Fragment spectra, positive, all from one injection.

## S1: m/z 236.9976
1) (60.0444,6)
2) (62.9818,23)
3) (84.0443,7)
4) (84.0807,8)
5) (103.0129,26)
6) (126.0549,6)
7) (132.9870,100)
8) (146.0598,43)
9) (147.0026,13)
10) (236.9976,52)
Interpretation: Not annotated. Observed at 64 s.

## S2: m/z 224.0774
1) (58.0664,7)
2) (79.0553,14)
3) (93.0709,42)
4) (95.0501,5)
5) (121.0646,16)
6) (153.0404,10) = C5H5N4O2+ (C3H5NO lost)
7) (165.0543,25)
8) (178.0721,100) = C7H8N5O+ (CH2O2 lost)
9) (179.0561,7) = C7H7N4O2+ (CH3NO lost)
10) (224.0760,30) = C8H10N5O3+ (precursor)
Interpretation: Likely formula C8H9N5O3 ([M+H]+, ion C8H10N5O3+). This scan alone may not settle the call. Observed at 71 s.
Possible structures for C8H9N5O3 [M+H]+ (probability): 2-[(6-oxo-1,7-dihydropurin-2-yl)amino]propanoic acid, CC(Nc1nc2nc[nH]c2c(=O)[nH]1)C(=O)O (44%); CC1(O)Nc2nc3nc[nH]c3c(=O)n2C1O (4%); other (52%)

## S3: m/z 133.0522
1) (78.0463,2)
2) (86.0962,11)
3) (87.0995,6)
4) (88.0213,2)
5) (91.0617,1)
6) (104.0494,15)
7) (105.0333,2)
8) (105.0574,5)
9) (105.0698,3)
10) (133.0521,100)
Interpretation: Precursor loses CO to 105.0574. Small ions: 104.0494 C7H6N+. Observed at 195 s.

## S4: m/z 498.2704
1) (76.0214,29)
2) (84.0442,17) = C4H6NO+
3) (84.0806,92) = C5H10N+
4) (110.0712,28) = C5H8N3+
5) (120.0807,77) = C8H10N+
6) (129.1020,100) = C6H13N2O+
7) (130.0498,46) = C5H8NO3+
8) (186.1234,29) = C8H16N3O2+
9) (275.0688,22)
10) (498.2711,34) = C26H36N5O5+ (precursor)
Interpretation: Best ion formula, uncertain: C26H36N5O5+. Observed at 238 s.

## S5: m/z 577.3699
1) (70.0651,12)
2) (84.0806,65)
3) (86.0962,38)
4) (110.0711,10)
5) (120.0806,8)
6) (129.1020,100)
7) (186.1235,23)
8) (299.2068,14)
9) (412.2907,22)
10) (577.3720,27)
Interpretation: Candidate ion formulas, none certain: C29H49N6O6+, score 0.28. Small ions: 129.1020 C6H13N2O+, 120.0806 C8H10N+, 110.0711 C5H8N3+, 86.0962 C5H12N+, 84.0806 C5H10N+, 70.0651 C4H8N+. Often a marker: 86.0962 (leucine or isoleucine immonium), 84.0806 (lysine or pipecolate immonium); isomers are possible. Observed at 251 s.

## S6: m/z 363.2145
1) (57.0700,30) = C4H9+
2) (81.0697,36) = C6H9+
3) (93.0696,34) = C7H9+
4) (105.0695,30) = C8H9+
5) (121.0646,55) = C8H9O+
6) (123.0800,35) = C8H11O+
7) (206.0630,40)
8) (233.1313,35) = C18H17+ (C3H14O5 lost)
9) (234.0941,90)
10) (363.2158,100) = C21H31O5+ (precursor)
Interpretation: Likely formula C21H30O5 ([M+H]+, ion C21H31O5+). Observed at 310 s.

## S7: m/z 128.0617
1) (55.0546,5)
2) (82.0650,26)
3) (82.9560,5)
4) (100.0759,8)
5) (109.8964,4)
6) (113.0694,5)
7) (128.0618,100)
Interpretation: No annotation. Observed at 350 s.

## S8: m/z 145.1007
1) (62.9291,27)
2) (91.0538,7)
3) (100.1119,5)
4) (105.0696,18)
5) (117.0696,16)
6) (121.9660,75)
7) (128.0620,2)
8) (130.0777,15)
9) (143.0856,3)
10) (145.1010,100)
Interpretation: Ion formula C11H13+; adduct and structure open. Observed at 350 s.

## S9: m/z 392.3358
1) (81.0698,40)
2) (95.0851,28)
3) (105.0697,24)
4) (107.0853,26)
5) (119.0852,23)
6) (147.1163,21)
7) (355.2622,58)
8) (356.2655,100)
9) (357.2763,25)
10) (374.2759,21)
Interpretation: Small ions: 147.1163 C11H15+, 119.0852 C9H11+, 107.0853 C8H11+, 105.0697 C8H9+, 95.0851 C7H11+, 81.0698 C6H9+. Observed at 354 s.

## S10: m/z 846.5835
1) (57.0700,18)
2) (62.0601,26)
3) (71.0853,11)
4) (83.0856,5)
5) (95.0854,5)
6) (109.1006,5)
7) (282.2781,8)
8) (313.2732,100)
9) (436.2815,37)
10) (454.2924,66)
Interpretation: Small ions: 109.1006 C8H13+, 95.0854 C7H11+, 71.0853 C5H11+, 62.0601 C2H8NO+, 57.0700 C4H9+. Observed at 433 s.

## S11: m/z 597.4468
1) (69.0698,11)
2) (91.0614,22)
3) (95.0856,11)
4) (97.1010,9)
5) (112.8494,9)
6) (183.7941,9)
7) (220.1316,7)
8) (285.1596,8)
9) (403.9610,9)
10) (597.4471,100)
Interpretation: Best ion formula, uncertain: C36H62NaO5+. This ion alone may not settle the call. Observed at 544 s.

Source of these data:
Source: Mus musculus
MS platform: Q Exactive
Run details: genotype: wild type; material: feces; extract: 70% methanol
Data set: BAAT knockout mouse metabolome
Keywords: Mouse, bile acid, BAAT
Accession: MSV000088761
